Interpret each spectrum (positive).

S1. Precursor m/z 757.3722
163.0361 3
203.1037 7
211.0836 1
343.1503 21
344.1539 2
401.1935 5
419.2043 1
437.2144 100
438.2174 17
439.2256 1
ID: No formula scored well. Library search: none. It comes off at 273 s.

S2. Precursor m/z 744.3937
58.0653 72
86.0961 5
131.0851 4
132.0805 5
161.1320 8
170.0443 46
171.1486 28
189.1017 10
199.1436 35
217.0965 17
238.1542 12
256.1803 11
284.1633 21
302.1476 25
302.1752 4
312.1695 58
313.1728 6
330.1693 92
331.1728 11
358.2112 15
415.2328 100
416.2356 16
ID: Fragments with one fitting formula: 171.1486 C9H19N2O+, 170.0443 C7H8NO4+, 161.1320 C12H17+, 58.0653 C3H8N+. No formula scored well. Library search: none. It comes off at 275 s.

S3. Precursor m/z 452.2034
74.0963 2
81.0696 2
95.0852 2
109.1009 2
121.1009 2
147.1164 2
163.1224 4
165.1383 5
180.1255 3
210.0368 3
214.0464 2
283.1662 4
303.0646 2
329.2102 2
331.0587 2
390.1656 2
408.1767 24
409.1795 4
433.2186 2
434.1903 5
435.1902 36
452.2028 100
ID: The ion is C24H31NNaO6+. This ion alone may not settle the call. It comes off at 271 s.

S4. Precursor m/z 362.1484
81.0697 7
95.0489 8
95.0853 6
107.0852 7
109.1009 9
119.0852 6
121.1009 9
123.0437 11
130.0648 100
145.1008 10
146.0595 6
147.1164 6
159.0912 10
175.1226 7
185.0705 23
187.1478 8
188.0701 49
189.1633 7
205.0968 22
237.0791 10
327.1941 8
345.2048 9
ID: Tentatively Indole-3-acetyl-L-tryptophan, O=C(Cc1c[nH]c2ccccc12)NC(Cc1c[nH]c2ccccc12)C(=O)O or a related isomer (C21H19N3O3, [M+H]+). Confidence 0.53. It comes off at 270 s.
Possible structures for C21H19N3O3 [M+H]+ (probability): Indole-3-acetyl-L-tryptophan, O=C(Cc1c[nH]c2ccccc12)NC(Cc1c[nH]c2ccccc12)C(=O)O 0.15 | not listed 0.85
Assigned peaks: 81.0697 = C6H9+ | 95.0489 = C6H7O+ | 95.0853 = C7H11+ | 107.0852 = C8H11+ | 109.1009 = C8H13+ | 119.0852 = C9H11+ | 123.0437 = C7H7O2+ | 130.0648 = C9H8N+ | 145.1008 = C11H13+ | 146.0595 = C9H8NO+ | 147.1164 = C11H15+ | 159.0912 = C10H11N2+ | 175.1226 = C11H15N2+ | 185.0705 = C11H9N2O+ | 188.0701 = C11H10NO2+ | 205.0968 = C11H13N2O2+

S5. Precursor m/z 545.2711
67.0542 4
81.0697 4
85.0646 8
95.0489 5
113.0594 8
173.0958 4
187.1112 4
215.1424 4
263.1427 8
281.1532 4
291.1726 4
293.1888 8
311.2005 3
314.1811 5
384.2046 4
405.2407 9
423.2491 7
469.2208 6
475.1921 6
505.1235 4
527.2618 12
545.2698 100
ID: Mass differences fit H2O to 527.2618. Tentative formulas, best first: C28H42NaO9+ (91% of fragment height). The first would be C28H42O9 as [M+Na]+. If C28H42NaO9+: peaks explained: 527.2618 C28H40NaO8+, 475.1921 C23H32NaO9+, 423.2491 C25H36NaO4+, 405.2407 C27H33O3+, 311.2005 C21H27O2+, 293.1888 C21H25O+, 291.1726 C21H23O+, 281.1532 C19H21O2+, 263.1427 C19H19O+, 215.1424 C15H19O+, 187.1112 C13H15O+, 173.0958 C12H13O+, 113.0594 C6H9O2+, 95.0489 C6H7O+, 85.0646 C5H9O+, 81.0697 C6H9+, 67.0542 C5H7+. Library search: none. It comes off at 271 s.

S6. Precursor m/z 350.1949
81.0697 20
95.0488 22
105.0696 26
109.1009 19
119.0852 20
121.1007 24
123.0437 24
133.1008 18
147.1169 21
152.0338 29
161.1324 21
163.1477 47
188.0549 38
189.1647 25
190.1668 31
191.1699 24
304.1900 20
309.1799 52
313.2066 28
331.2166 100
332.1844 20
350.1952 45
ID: C19H28NO5+; most likely C19H27NO5 as [M+H]+. No structure assigned. Confidence 0.85. It comes off at 270 s.
Assigned peaks: 81.0697 = C6H9+ | 95.0488 = C6H7O+ | 105.0696 = C8H9+ | 109.1009 = C8H13+ | 119.0852 = C9H11+ | 123.0437 = C7H7O2+ | 133.1008 = C10H13+ | 147.1169 = C11H15+ | 152.0338 = C7H6NO3+ | 161.1324 = C12H17+ | 163.1477 = C12H19+ | 188.0549 = C7H10NO5+ | 304.1900 = C18H26NO3+ (loss of CH2O2) | 332.1844 = C19H26NO4+ (loss of H2O) | 350.1952 = C19H28NO5+ precursor

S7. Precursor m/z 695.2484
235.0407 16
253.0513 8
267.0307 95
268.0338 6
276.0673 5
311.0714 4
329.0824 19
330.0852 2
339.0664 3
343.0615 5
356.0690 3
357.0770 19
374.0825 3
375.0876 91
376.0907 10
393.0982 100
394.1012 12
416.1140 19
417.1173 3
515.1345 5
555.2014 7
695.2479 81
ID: Tentative formulas, best first: C41H35N4O7+ (100% of fragment height). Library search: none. It comes off at 272 s.

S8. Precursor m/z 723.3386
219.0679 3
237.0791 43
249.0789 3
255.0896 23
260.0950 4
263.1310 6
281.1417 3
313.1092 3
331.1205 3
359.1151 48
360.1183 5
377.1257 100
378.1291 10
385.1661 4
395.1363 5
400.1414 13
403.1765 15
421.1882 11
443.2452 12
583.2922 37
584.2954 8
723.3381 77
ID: Tentative formulas, best first: C37H55O12S+ (92% of fragment height). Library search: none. It comes off at 271 s.

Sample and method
Source: Alternaria
Instrument: Q Exactive
Material: fungal culture extract
Extract: ethyl acetate
Time: 3 weeks
Method: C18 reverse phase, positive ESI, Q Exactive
Project: Chemical and Genetic Fungal Diversity
